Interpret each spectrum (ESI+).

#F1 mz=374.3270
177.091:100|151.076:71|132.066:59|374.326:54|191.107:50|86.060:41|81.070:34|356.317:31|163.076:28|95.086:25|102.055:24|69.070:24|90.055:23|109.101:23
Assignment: Likely formula C21H43NO4 ([M+H]+, ion C21H44NO4+). Class: Carboxylic acids and derivatives. Retention 5.1 min.
Peak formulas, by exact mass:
  374.326 C21H44NO4+ (precursor)
  356.317 C21H42NO3+
  151.076 C9H11O2+
  132.066 C5H10NO3+
  109.101 C8H13+
  102.055 C4H8NO2+
  95.086 C7H11+
  90.055 C3H8NO2+
  86.060 C4H8NO+
  81.070 C6H9+
  69.070 C5H9+

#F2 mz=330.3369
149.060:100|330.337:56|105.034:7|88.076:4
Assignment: Likely formula C20H40O2 ([M+NH4]+, ion C20H44NO2+). Retention 5.1 min.

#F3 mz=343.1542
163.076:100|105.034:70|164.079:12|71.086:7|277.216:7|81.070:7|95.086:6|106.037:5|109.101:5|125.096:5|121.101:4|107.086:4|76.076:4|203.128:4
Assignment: [M+H]+ of C20H22O5; best candidate, uncertain: Di(propylene glycol) dibenzoate, CC(COCC(C)OC(=O)c1ccccc1)OC(=O)c1ccccc1. Class: Benzene and substituted derivatives. Retention 5.1 min.
Peak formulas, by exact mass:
  163.076 C10H11O2+
  125.096 C8H13O+
  121.101 C9H13+
  109.101 C8H13+
  107.086 C8H11+
  105.034 C7H5O+
  95.086 C7H11+
  81.070 C6H9+
  71.086 C5H11+
Ranked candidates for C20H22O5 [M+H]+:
  Di(propylene glycol) dibenzoate, CC(COCC(C)OC(=O)c1ccccc1)OC(=O)c1ccccc1, p=57%
  2-(2-benzoyloxypropoxy)propyl benzoate, CC(COC(=O)c1ccccc1)OCC(C)OC(=O)c1ccccc1, p=11%
  3-(3-benzoyloxypropoxy)propyl benzoate, O=C(OCCCOCCCOC(=O)c1ccccc1)c1ccccc1, p=10%
  2-(1-benzoyloxypropan-2-yloxy)propyl benzoate, CC(COC(=O)c1ccccc1)OC(C)COC(=O)c1ccccc1, p=9%
  not listed, p=13%

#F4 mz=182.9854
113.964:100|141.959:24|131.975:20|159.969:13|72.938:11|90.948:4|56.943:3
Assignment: Likely inorganic or metal-containing ion. Retention 5.1 min.

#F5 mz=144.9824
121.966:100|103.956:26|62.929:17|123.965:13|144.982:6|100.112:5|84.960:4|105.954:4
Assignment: Likely inorganic or metal-containing ion. Retention 5.3 min.

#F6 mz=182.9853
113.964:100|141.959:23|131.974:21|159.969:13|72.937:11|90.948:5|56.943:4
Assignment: Likely inorganic or metal-containing ion. Retention 5.3 min.

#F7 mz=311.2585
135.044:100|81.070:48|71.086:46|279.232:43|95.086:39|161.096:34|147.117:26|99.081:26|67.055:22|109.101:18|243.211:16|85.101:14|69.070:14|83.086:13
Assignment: Ion formula C19H35O3+; adduct and structure open. Retention 5.4 min.
Peak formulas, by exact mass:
  279.232 C18H31O2+
  243.211 C18H27+
  161.096 C11H13O+
  147.117 C11H15+
  109.101 C8H13+
  99.081 C6H11O+
  95.086 C7H11+
  85.101 C6H13+
  83.086 C6H11+
  81.070 C6H9+
  71.086 C5H11+
  69.070 C5H9+
  67.055 C5H7+

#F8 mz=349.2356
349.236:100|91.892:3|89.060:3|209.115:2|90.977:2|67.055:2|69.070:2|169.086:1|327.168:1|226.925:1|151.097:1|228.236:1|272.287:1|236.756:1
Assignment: Ion formula C19H34NaO4+; adduct and structure open. This scan alone may not settle the call. Retention 5.5 min.

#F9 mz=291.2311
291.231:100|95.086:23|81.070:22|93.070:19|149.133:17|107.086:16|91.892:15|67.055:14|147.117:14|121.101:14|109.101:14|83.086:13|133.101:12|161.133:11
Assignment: By mass alone: 161.133 C12H17+, 149.133 C11H17+, 147.117 C11H15+, 133.101 C10H13+, 121.101 C9H13+, 109.101 C8H13+, 107.086 C8H11+, 95.086 C7H11+, 93.070 C7H9+, 83.086 C6H11+, 81.070 C6H9+, 67.055 C5H7+. Retention 5.5 min.

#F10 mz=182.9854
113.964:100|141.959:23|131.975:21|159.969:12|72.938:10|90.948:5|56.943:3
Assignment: Likely inorganic or metal-containing ion. Retention 5.5 min.

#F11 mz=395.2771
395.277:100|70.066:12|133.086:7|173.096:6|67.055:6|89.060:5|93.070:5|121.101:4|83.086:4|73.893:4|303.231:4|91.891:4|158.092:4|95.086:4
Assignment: By mass alone: 133.086 C6H13O3+, 121.101 C9H13+, 95.086 C7H11+, 93.070 C7H9+, 89.060 C4H9O2+, 83.086 C6H11+, 70.066 C4H8N+, 67.055 C5H7+. Possible markers: 133.086 (polyethylene glycol unit), 89.060 (polyethylene glycol unit), 70.066 (proline immonium). Retention 5.6 min.

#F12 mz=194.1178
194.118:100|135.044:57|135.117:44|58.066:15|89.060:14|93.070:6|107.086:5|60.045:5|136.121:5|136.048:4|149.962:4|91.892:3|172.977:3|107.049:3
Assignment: Tentative composition C11H16NO2+. Retention 5.6 min.
Peak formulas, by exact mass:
  194.118 C11H16NO2+ (precursor)
  135.117 C10H15+
  135.044 C8H7O2+
  107.086 C8H11+
  107.049 C7H7O+
  93.070 C7H9+
  60.045 C2H6NO+
  58.066 C3H8N+
Ranked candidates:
  (3-carboxyphenyl)methyl-trimethylazanium, C[N+](C)(C)Cc1cccc(C(=O)O)c1 as [M]+, p=30%
  (4-carboxyphenyl)methyl-trimethylazanium, C[N+](C)(C)Cc1ccc(C(=O)O)cc1 as [M]+, p=17%
  1,3-Benzodioxolylbutanamine, CCC(N)Cc1ccc2c(c1)OCO2 as [M+H]+, p=7%
  not listed, p=46%

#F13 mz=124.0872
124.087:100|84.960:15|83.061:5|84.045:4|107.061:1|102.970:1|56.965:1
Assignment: Tentative composition C6H10N3+. This spectrum alone may not be enough to confirm it. Retention 5.7 min.

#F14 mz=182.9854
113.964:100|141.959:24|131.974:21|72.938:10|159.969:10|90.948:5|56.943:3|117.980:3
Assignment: Likely inorganic or metal-containing ion. Retention 5.8 min.

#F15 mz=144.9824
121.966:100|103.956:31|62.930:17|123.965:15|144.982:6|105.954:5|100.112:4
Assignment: Likely inorganic or metal-containing ion. Retention 5.8 min.

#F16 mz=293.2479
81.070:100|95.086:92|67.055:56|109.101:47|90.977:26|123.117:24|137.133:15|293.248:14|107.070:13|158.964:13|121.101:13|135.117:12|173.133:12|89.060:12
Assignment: A weak lead: FA 18:3 methyl ester, C19H32O2, [M+H]+. Retention 5.9 min.
Peak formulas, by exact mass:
  293.248 C19H33O2+ (precursor)
  137.133 C10H17+
  135.117 C10H15+
  123.117 C9H15+
  121.101 C9H13+
  109.101 C8H13+
  95.086 C7H11+
  81.070 C6H9+
  67.055 C5H7+

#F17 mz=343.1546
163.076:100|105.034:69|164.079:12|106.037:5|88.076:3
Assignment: [M+H]+ of C20H22O5; best candidate, uncertain: Di(propylene glycol) dibenzoate, CC(COCC(C)OC(=O)c1ccccc1)OC(=O)c1ccccc1. Class: Benzene and substituted derivatives. Retention 5.9 min.
Peak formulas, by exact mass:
  163.076 C10H11O2+
  105.034 C7H5O+
Ranked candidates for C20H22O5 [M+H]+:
  Di(propylene glycol) dibenzoate, CC(COCC(C)OC(=O)c1ccccc1)OC(=O)c1ccccc1, p=59%
  2-(2-benzoyloxypropoxy)propyl benzoate, CC(COC(=O)c1ccccc1)OCC(C)OC(=O)c1ccccc1, p=11%
  3-(3-benzoyloxypropoxy)propyl benzoate, O=C(OCCCOCCCOC(=O)c1ccccc1)c1ccccc1, p=10%
  2-(1-benzoyloxypropan-2-yloxy)propyl benzoate, CC(COC(=O)c1ccccc1)OC(C)COC(=O)c1ccccc1, p=9%
  not listed, p=11%

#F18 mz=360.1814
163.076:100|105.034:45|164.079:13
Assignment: [M+NH4]+ of C20H22O5; best candidate, uncertain: Di(propylene glycol) dibenzoate, CC(COCC(C)OC(=O)c1ccccc1)OC(=O)c1ccccc1. Class: Benzene and substituted derivatives. Retention 5.9 min.
Peak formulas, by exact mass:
  163.076 C10H11O2+
  105.034 C7H5O+
Ranked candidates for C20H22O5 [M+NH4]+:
  Di(propylene glycol) dibenzoate, CC(COCC(C)OC(=O)c1ccccc1)OC(=O)c1ccccc1, p=63%
  2-(2-benzoyloxypropoxy)propyl benzoate, CC(COC(=O)c1ccccc1)OCC(C)OC(=O)c1ccccc1, p=14%
  2-(1-benzoyloxypropan-2-yloxy)propyl benzoate, CC(COC(=O)c1ccccc1)OC(C)COC(=O)c1ccccc1, p=6%
  3-(3-benzoyloxypropoxy)propyl benzoate, O=C(OCCCOCCCOC(=O)c1ccccc1)c1ccccc1, p=4%
  not listed, p=13%

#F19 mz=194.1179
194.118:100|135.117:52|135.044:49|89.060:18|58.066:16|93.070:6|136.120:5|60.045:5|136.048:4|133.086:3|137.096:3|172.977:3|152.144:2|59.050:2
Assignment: Tentative composition C11H16NO2+. Retention 5.9 min.
Peak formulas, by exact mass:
  194.118 C11H16NO2+ (precursor)
  137.096 C9H13O+
  135.117 C10H15+
  135.044 C8H7O2+
  93.070 C7H9+
  60.045 C2H6NO+
  59.050 C3H7O+
  58.066 C3H8N+
Ranked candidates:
  (3-carboxyphenyl)methyl-trimethylazanium, C[N+](C)(C)Cc1cccc(C(=O)O)c1 as [M]+, p=30%
  (4-carboxyphenyl)methyl-trimethylazanium, C[N+](C)(C)Cc1ccc(C(=O)O)cc1 as [M]+, p=17%
  1,3-Benzodioxolylbutanamine, CCC(N)Cc1ccc2c(c1)OCO2 as [M+H]+, p=7%
  not listed, p=46%

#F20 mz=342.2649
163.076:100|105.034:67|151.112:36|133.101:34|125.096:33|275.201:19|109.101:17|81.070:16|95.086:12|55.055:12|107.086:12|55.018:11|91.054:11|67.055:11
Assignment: A weak lead: FA 18:3;O2 methyl ester, C19H32O4, [M+NH4]+. Retention 5.9 min.
Peak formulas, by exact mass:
  275.201 C18H27O2+
  163.076 C10H11O2+
  151.112 C10H15O+
  133.101 C10H13+
  125.096 C8H13O+
  109.101 C8H13+
  107.086 C8H11+
  105.034 C7H5O+
  95.086 C7H11+
  91.054 C7H7+
  81.070 C6H9+
  67.055 C5H7+
  55.055 C4H7+
  55.018 C3H3O+

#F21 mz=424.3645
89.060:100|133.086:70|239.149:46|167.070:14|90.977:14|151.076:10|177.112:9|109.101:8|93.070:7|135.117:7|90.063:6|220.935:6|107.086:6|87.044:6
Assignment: [M+NH4]+ of C22H46O6; probably Laureth-5, CCCCCCCCCCCCOCCOCCOCCOCCOCCO or a near isomer. Retention 6.0 min.
Peak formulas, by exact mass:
  239.149 C10H23O6+
  151.076 C9H11O2+
  135.117 C10H15+
  109.101 C8H13+
  107.086 C8H11+
  93.070 C7H9+
  87.044 C4H7O2+
Ranked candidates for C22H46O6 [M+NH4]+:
  Laureth-5, CCCCCCCCCCCCOCCOCCOCCOCCOCCO, p=47%
  CCCCCCCCCCC(C)OCCOCCOCCOCCOCCO, p=17%
  CCCCCCCCCC(CC)OCCOCCOCCOCCOCCO, p=9%
  CCCCCCCC(CCCC)OCCOCCOCCOCCOCCO, p=4%
  not listed, p=23%

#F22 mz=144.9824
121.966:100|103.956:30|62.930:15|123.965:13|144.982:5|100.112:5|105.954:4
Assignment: Likely inorganic or metal-containing ion. Retention 6.0 min.

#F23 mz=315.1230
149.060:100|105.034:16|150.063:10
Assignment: [M+H]+ of C18H18O5, probably Diethylene glycol dibenzoate, O=C(OCCOCCOC(=O)c1ccccc1)c1ccccc1. Retention 6.0 min.
Peak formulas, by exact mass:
  149.060 C9H9O2+ (*CCOC(=O)c1ccccc1)
  105.034 C7H5O+ benzoyl
Ranked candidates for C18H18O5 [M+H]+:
  Diethylene glycol dibenzoate, O=C(OCCOCCOC(=O)c1ccccc1)c1ccccc1, p=84%
  not listed, p=16%

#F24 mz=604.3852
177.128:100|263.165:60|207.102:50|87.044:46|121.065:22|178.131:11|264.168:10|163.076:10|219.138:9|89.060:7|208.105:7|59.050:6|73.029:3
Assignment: [M+NH4]+ of C34H50O8, probably Cc1cc(CCC(=O)OCCOCCOCCOC(=O)CCc2cc(C)c(O)c(C(C)(C)C)c2)cc(C(C)(C)C)c1O. Class: Benzene and substituted derivatives. Retention 6.1 min.
Peak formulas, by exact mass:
  263.165 C16H23O3+ (*CCOC(=O)CCc1cc(C)c(O)c(C(C)(C)C)c1)
  219.138 C14H19O2+ (*C(=O)CCc1cc(C)c(O)c(C(C)(C)C)c1)
  207.102 C12H15O3+
  177.128 C12H17O+ (*Cc1cc(C)c(O)c(C(C)(C)C)c1)
  163.076 C10H11O2+
  121.065 C8H9O+
  87.044 C4H7O2+
  59.050 C3H7O+
Ranked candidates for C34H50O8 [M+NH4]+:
  Cc1cc(CCC(=O)OCCOCCOCCOC(=O)CCc2cc(C)c(O)c(C(C)(C)C)c2)cc(C(C)(C)C)c1O, p=85%
  not listed, p=15%

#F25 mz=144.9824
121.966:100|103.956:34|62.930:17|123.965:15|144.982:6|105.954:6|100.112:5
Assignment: Likely inorganic or metal-containing ion. Retention 6.3 min.

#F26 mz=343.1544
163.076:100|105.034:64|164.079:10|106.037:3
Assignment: [M+H]+ of C20H22O5; best candidate, uncertain: Di(propylene glycol) dibenzoate, CC(COCC(C)OC(=O)c1ccccc1)OC(=O)c1ccccc1. Class: Benzene and substituted derivatives. Retention 6.3 min.
Peak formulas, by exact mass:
  163.076 C10H11O2+
  105.034 C7H5O+
Ranked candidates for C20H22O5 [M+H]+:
  Di(propylene glycol) dibenzoate, CC(COCC(C)OC(=O)c1ccccc1)OC(=O)c1ccccc1, p=61%
  2-(2-benzoyloxypropoxy)propyl benzoate, CC(COC(=O)c1ccccc1)OCC(C)OC(=O)c1ccccc1, p=11%
  3-(3-benzoyloxypropoxy)propyl benzoate, O=C(OCCCOCCCOC(=O)c1ccccc1)c1ccccc1, p=10%
  2-(1-benzoyloxypropan-2-yloxy)propyl benzoate, CC(COC(=O)c1ccccc1)OC(C)COC(=O)c1ccccc1, p=9%
  not listed, p=9%

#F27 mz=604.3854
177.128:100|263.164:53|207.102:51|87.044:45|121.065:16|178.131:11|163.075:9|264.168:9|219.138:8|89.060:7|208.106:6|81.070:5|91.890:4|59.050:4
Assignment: [M+NH4]+ of C34H50O8, probably Cc1cc(CCC(=O)OCCOCCOCCOC(=O)CCc2cc(C)c(O)c(C(C)(C)C)c2)cc(C(C)(C)C)c1O. Class: Benzene and substituted derivatives. Retention 6.3 min.
Peak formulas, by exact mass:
  263.164 C16H23O3+ (*CCOC(=O)CCc1cc(C)c(O)c(C(C)(C)C)c1)
  219.138 C14H19O2+ (*C(=O)CCc1cc(C)c(O)c(C(C)(C)C)c1)
  207.102 C12H15O3+
  177.128 C12H17O+ (*Cc1cc(C)c(O)c(C(C)(C)C)c1)
  163.075 C10H11O2+
  121.065 C8H9O+
  87.044 C4H7O2+
  81.070 C6H9+
Ranked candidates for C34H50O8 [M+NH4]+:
  Cc1cc(CCC(=O)OCCOCCOCCOC(=O)CCc2cc(C)c(O)c(C(C)(C)C)c2)cc(C(C)(C)C)c1O, p=85%
  not listed, p=15%

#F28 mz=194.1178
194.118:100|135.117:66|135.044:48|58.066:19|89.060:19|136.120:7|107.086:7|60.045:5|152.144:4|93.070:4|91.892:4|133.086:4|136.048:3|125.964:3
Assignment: Tentative composition C11H16NO2+. Retention 6.3 min.
Peak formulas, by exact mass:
  194.118 C11H16NO2+ (precursor)
  135.117 C10H15+
  135.044 C8H7O2+
  107.086 C8H11+
  93.070 C7H9+
  60.045 C2H6NO+
  58.066 C3H8N+
Ranked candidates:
  (3-carboxyphenyl)methyl-trimethylazanium, C[N+](C)(C)Cc1cccc(C(=O)O)c1 as [M]+, p=30%
  (4-carboxyphenyl)methyl-trimethylazanium, C[N+](C)(C)Cc1ccc(C(=O)O)cc1 as [M]+, p=17%
  1,3-Benzodioxolylbutanamine, CCC(N)Cc1ccc2c(c1)OCO2 as [M+H]+, p=7%
  not listed, p=46%

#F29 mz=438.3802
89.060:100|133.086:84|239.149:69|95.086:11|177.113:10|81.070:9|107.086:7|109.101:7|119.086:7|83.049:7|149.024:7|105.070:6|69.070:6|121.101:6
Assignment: Likely formula C23H48O6 ([M+NH4]+, ion C23H52NO6+). Class: Organooxygen compounds. Retention 6.4 min.
Peak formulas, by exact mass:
  239.149 C10H23O6+
  121.101 C9H13+
  119.086 C9H11+
  109.101 C8H13+
  107.086 C8H11+
  105.070 C8H9+
  95.086 C7H11+
  83.049 C5H7O+
  81.070 C6H9+
  69.070 C5H9+
Ranked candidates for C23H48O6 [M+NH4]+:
  2-[2-[2-[2-(2-tridecoxyethoxy)ethoxy]ethoxy]ethoxy]ethanol, CCCCCCCCCCCCCOCCOCCOCCOCCOCCO, p=13%
  CCCCCCCCCCCC(C)OCCOCCOCCOCCOCCO (in silico), p=8%
  CCCCCCCC(CCCCC)OCCOCCOCCOCCOCCO, p=3%
  not listed, p=76%

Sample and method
Organism: Mus musculus
MS platform: Q Exactive
Material: feces
Method: C18 positive mode DDA Q Exactive
Study: Maternal Infant Mouse Antibiotics
Repository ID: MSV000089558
